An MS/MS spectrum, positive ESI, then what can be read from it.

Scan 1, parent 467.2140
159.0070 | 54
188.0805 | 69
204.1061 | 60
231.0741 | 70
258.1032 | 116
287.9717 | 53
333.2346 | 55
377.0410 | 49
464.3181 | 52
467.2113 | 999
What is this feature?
Tentatively JBIR-94, COc1cc(CCC(=O)NCCCCNC(=O)CCc2ccc(O)c(OC)c2)ccc1O (C24H32N2O6, [M+Na]+). Class: Phenols. This ion alone may not settle the call. Estimated probability 0.61. tR 214 s.

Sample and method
Source given for the study: animalia
MS platform: maXis
Preparation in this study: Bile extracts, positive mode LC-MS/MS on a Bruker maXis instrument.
Method: positive mode LC-MS/MS, maXis
Material: bile
Study: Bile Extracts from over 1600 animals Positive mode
Keywords: Bile Acids, Animals, Bile Salts
Repository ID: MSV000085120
